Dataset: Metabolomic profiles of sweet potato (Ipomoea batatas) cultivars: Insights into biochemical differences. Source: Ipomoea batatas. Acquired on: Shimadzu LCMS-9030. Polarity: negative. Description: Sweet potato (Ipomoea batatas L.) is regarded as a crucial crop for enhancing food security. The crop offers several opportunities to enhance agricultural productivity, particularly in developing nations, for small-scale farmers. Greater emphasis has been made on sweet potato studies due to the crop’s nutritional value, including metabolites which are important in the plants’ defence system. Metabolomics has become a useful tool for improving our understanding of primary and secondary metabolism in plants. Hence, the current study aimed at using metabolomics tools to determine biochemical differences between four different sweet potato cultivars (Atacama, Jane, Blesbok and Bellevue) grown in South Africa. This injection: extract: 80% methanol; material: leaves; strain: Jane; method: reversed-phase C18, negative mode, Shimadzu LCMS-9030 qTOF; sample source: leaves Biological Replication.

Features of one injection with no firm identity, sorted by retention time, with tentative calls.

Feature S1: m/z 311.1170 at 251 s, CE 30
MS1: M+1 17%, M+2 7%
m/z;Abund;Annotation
171.139;1000;C10H19O2-
249.117;993;C11H21O4S-
251.094;309;C10H19O5S-
Identity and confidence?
Ion formula probably C12H23O7S-. A better scan would help confirm this. Confidence 0.84.

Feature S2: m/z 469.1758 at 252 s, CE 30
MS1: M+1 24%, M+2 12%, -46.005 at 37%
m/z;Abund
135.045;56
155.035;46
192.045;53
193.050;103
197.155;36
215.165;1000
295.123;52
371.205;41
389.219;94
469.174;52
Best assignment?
Ranked ion formulas (unconfirmed): C19H35O9P2-, score 0.75; C19H33O11S-, score 0.19. Under C19H35O9P2-: assigned ions: 295.123 C12H25O4P2-, 215.165 C12H23O3-, 193.050 C10H9O4-, 155.035 C7H7O4-, 135.045 C8H7O2-. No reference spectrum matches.

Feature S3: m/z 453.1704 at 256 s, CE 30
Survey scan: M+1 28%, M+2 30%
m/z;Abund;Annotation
116.049;130;
135.045;157;C8H7O2-
161.025;182;
184.230;87;
192.043;126;C10H8O4-•
193.051;412;C10H9O4-
203.082;766;C11H11N2O2-
244.155;294;C12H22NO4-
373.213;1000;C21H29N2O4-
453.172;221;precursor
Which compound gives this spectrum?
Likely formula C21H30N2O7S ([M-H]-, ion C21H29N2O7S-). A better scan would help confirm this. Confidence 0.78.
Ranked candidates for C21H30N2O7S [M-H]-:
O=C(CCCCCCCCCOS(=O)(=O)O)NC(Cc1c[nH]c2ccccc12)C(=O)O (in silico) (0.09)
CC(CCCCCCCC(=O)NC(Cc1c[nH]c2ccccc12)C(=O)O)OS(=O)(=O)O (in silico) (0.03)
none of these (0.88)
